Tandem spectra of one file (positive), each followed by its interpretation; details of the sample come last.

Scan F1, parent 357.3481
mz[112.042] = 2.06
mz[206.223] = 2.05
mz[296.294] = 100.00 (C19H38NO+)
mz[297.298] = 33.37
mz[357.347] = 8.75 (C21H45N2O2+ precursor)
Best ion formula, uncertain: C21H45N2O2+. Elutes at 4.1 min.
Structure candidates for C21H44N2O2 [M+H]+, most likely first: 3-(hexadecanoylamino)-N,N-dimethylpropan-1-amine oxide, CCCCCCCCCCCCCCCC(=O)NCCC[N+](C)(C)[O-] (25%); N-[2-(2-hydroxyethylamino)ethyl]heptadecanamide, CCCCCCCCCCCCCCCCC(=O)NCCNCCO (15%); N-[3-(2-hydroxyethylamino)propyl]hexadecanamide, CCCCCCCCCCCCCCCC(=O)NCCCNCCO (15%); 6-(2-hydroxyethylamino)-N-tridecylhexanamide, CCCCCCCCCCCCCNC(=O)CCCCCNCCO (5%); not listed (40%)

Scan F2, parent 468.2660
mz[81.034] = 4.75 (C5H5O+)
mz[84.045] = 3.50
mz[98.060] = 11.14 (C5H8NO+)
mz[102.055] = 4.54 (C4H8NO2+)
mz[110.060] = 5.53 (C6H8NO+)
mz[127.086] = 13.07 (C6H11N2O+)
mz[128.071] = 4.65 (C6H10NO2+)
mz[145.097] = 39.65 (C6H13N2O2+ (piece *C1OC(CN)C(O)CC1N))
mz[146.101] = 3.40
mz[162.076] = 7.18 (C6H12NO4+ (piece *C1OC(CO)C(O)C(N)C1O))
mz[163.108] = 100.00 (C6H15N2O3+ (piece *OC1OC(CN)C(O)CC1N))
mz[164.111] = 7.78
mz[187.107] = 10.41 (C8H15N2O3+)
mz[205.118] = 27.83 (C8H17N2O4+)
mz[206.121] = 3.54
mz[324.177] = 14.36 (C12H26N3O7+ (piece *OC1C(N)CC(N)C(OC2OC(CO)C(O)C(N)C2O)C1O))
mz[325.179] = 4.37
[M+H]+ of C18H37N5O9, probably Tobramycin, NCC1OC(OC2C(N)CC(N)C(OC3OC(CO)C(O)C(N)C3O)C2O)C(N)CC1O. Likely class: Organooxygen compounds. Elutes at 4.3 min.
Structure candidates for C18H37N5O9 [M+H]+, most likely first: Tobramycin, NCC1OC(OC2C(N)CC(N)C(OC3OC(CO)C(O)C(N)C3O)C2O)C(N)CC1O (89%); not listed (11%)

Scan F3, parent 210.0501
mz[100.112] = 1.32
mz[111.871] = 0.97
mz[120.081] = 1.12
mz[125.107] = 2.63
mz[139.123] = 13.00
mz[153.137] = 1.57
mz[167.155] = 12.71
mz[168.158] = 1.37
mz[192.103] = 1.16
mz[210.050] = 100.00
Not annotated. Elutes at 4.3 min.

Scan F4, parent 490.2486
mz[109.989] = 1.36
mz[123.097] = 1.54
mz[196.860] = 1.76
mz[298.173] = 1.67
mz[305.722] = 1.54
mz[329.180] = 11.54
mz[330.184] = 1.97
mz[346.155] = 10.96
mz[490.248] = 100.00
Best ion formula, uncertain: C18H37N5NaO9+. A better scan would help confirm this. Elutes at 4.3 min.

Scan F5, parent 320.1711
mz[91.930] = 2.18
mz[98.060] = 9.71 (C5H8NO+)
mz[136.076] = 2.61
mz[155.081] = 3.06
mz[216.101] = 2.51
mz[233.128] = 25.98 (C13H17N2O2+)
mz[234.131] = 2.93
mz[260.139] = 3.10
mz[261.123] = 97.56 (C14H17N2O3+)
mz[262.126] = 22.02
mz[303.144] = 15.52 (C15H19N4O3+)
mz[304.148] = 1.97
mz[320.171] = 100.00 (C15H22N5O3+ precursor)
[M+H]+ of C15H21N5O3; a weak lead is N=C(N)NCCCC1NC(=O)C(Cc2ccc(O)cc2)NC1=O or something close to it. Elutes at 4.4 min.
Structure candidates for C15H21N5O3 [M+H]+, most likely first: N=C(N)NCCCC1NC(=O)C(Cc2ccc(O)cc2)NC1=O (68%); not listed (32%)

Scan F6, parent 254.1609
mz[125.071] = 2.60
mz[167.118] = 6.29 (C9H15N2O+)
mz[194.129] = 13.15 (C10H16N3O+)
mz[195.113] = 100.00 (C10H15N2O2+)
mz[196.116] = 14.18
mz[237.135] = 5.00 (C11H17N4O2+)
mz[254.161] = 89.01 (C11H20N5O2+ precursor)
[M+H]+ of C11H19N5O2; a weak lead is Verpacamide A, NC(N)=NCCCC1NC(=O)C2CCCN2C1=O or something close to it. Elutes at 4.4 min.
Structure candidates for C11H19N5O2 [M+H]+, most likely first: Verpacamide A, NC(N)=NCCCC1NC(=O)C2CCCN2C1=O (60%); not listed (40%)

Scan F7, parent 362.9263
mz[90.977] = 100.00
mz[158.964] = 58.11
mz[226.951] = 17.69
Reads as salt cluster ion (C5H5O10Na6+). Elutes at 4.5 min.

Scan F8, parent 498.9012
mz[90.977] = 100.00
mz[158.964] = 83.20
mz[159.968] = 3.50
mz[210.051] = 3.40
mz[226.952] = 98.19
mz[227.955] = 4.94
Reads as salt cluster ion (C7H3O10F6Na6+). Elutes at 4.5 min.

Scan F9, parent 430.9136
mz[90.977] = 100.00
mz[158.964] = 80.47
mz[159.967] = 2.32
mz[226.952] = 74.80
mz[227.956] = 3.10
Reads as salt cluster ion (C6H6O12Na7+). Elutes at 4.5 min.

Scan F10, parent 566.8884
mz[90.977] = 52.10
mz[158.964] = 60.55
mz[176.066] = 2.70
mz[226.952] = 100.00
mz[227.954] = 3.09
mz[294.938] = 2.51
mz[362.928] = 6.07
Likely inorganic or metal-containing ion. Elutes at 4.5 min.

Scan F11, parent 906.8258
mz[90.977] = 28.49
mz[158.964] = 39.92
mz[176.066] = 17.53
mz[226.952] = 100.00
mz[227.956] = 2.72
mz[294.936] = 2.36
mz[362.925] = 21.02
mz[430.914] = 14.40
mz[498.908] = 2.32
Reads as salt cluster ion (C13H13O26Na14+). A better scan would help confirm this. Elutes at 4.5 min.

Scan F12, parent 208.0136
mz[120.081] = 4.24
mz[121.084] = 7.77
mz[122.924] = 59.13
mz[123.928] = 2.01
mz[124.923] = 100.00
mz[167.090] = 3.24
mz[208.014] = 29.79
Likely inorganic or metal-containing ion. Elutes at 4.6 min.

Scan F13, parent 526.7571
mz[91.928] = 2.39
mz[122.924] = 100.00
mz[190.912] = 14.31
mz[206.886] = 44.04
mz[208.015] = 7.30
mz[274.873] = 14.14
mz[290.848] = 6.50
Likely inorganic or metal-containing ion. Elutes at 4.7 min.

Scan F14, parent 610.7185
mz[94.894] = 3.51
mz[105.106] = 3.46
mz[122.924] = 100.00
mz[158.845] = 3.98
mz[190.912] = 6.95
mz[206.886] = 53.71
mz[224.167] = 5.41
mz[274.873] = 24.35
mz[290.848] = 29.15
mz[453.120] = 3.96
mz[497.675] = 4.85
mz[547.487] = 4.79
Likely inorganic or metal-containing ion. Elutes at 4.7 min.

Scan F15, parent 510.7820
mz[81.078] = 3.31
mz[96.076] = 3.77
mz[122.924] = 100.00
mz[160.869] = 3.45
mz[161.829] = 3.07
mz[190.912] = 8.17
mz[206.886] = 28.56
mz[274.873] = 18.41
Likely inorganic or metal-containing ion. Elutes at 4.7 min.

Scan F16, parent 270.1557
mz[75.098] = 4.16
mz[80.981] = 4.50
mz[83.117] = 5.59
mz[98.112] = 4.18
mz[211.108] = 100.00 (C10H15N2O3+)
mz[212.111] = 24.16
mz[247.101] = 4.97
mz[270.156] = 86.62 (C11H20N5O3+ precursor)
Likely formula C11H19N5O3 ([M+H]+, ion C11H20N5O3+). A better scan would help confirm this. Elutes at 4.9 min.

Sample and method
Sample origin: Homo sapiens
MS platform: Q Exactive
Run details: method: HILIC positive DDA Q Exactive; treatment: tobramycin; clinical group: cystic fibrosis; material: sputum; extract: methanol, then water/methanol 4:1
Dataset: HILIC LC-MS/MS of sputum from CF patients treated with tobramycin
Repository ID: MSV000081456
